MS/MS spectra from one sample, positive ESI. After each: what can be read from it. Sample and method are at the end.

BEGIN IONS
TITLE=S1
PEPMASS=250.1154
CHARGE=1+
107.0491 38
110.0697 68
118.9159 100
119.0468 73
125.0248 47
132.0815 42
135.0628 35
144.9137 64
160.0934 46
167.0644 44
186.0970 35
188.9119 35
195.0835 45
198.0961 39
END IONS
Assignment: No annotation. It comes off at 207 s.

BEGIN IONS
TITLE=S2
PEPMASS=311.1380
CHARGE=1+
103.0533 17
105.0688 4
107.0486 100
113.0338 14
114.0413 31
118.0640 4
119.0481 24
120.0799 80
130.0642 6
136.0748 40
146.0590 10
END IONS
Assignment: [M+H]+ of C18H18N2O3; probably cyclo(L-Tyr-Phe), O=C1NC(Cc2ccc(O)cc2)C(=O)NC1Cc1ccccc1 or a near isomer. Likely class: Carboxylic acids and derivatives. Estimated probability 0.75. It comes off at 444 s.
Candidates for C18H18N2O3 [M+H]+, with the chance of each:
  cyclo(L-Tyr-Phe), O=C1NC(Cc2ccc(O)cc2)C(=O)NC1Cc1ccccc1: 0.75
  none of these: 0.25
Peak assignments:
  103.0533 C8H7+
  105.0688 C8H9+
  107.0486 C7H7O+
  113.0338 C4H5N2O2+
  118.0640 C8H8N+
  119.0481 C8H7O+
  120.0799 C8H10N+
  130.0642 C9H8N+
  136.0748 C8H10NO+
  146.0590 C9H8NO+

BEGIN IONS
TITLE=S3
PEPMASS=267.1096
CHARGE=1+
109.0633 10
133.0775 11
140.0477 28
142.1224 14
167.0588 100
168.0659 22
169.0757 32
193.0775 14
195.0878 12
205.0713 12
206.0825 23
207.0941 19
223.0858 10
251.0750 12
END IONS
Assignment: [M+Na]+ of C14H16N2O2; probably cyclo(L-Phe-D-Pro), O=C1NC(Cc2ccccc2)C(=O)N2CCCC12 or a near isomer. Likely class: Carboxylic acids and derivatives. This ion alone may not settle the call. Estimated probability 0.75. It comes off at 445 s.
Peak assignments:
  169.0757 C11H9N2+
  195.0878 C11H12N2Na+
  205.0713 C12H10N2Na+

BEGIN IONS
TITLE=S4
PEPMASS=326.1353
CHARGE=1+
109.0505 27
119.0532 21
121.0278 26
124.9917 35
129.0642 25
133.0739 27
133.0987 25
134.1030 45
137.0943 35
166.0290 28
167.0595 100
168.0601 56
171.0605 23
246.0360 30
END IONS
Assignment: Ranked ion formulas (unconfirmed): C14H20N3O6+ (72% of fragment height). It comes off at 758 s.

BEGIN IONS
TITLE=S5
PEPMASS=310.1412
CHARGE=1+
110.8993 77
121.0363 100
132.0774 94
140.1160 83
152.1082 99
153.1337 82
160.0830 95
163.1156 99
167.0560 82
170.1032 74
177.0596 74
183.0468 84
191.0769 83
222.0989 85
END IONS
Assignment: Not annotated. It comes off at 843 s.

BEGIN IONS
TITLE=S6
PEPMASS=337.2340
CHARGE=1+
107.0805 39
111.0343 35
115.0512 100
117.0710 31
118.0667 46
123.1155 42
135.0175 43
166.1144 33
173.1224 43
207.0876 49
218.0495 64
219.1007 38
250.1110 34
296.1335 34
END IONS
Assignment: Small ions: 107.0805 C3H11N2O2+. It comes off at 906 s.

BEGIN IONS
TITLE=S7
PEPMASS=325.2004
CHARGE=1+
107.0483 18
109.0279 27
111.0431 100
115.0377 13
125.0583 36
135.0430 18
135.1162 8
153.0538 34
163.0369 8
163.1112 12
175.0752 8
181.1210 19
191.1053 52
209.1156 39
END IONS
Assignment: Ion formula probably C18H29O5+. Estimated probability 0.55. It comes off at 907 s.
Peak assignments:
  107.0483 C7H7O+
  109.0279 C6H5O2+
  111.0431 C6H7O2+
  115.0377 C5H7O3+
  125.0583 C7H9O2+
  135.0430 C8H7O2+
  135.1162 C10H15+
  153.0538 C8H9O3+
  163.0369 C9H7O3+
  163.1112 C11H15O+
  175.0752 C11H11O2+
  181.1210 C11H17O2+
  191.1053 C12H15O2+
  209.1156 C12H17O3+

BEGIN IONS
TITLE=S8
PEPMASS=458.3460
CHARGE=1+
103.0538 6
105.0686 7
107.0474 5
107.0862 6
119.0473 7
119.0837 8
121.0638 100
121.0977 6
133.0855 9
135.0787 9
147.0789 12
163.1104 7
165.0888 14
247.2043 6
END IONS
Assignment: Tentatively CCCCCCCCCc1ccc(OCCOCCOCCOCCOCCO)cc1 (C25H44O6, [M+NH4]+). Estimated probability 0.64. It comes off at 1062 s.
Candidates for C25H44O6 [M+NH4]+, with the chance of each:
  CCCCCCCCCc1ccc(OCCOCCOCCOCCOCCO)cc1: 0.64
  none of these: 0.36
Peak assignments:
  103.0538 C8H7+
  105.0686 C8H9+
  107.0474 C7H7O+
  107.0862 C8H11+
  119.0473 C8H7O+
  119.0837 C9H11+
  121.0638 C8H9O+
  135.0787 C9H11O+
  147.0789 C10H11O+
  163.1104 C11H15O+
  247.2043 C17H27O+

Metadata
Study organism: Environmental
Mass spectrometer: Agilent 6545 LC/Q-TOF
Treatment: Fluoxetine
Medium: GAM medium
Title: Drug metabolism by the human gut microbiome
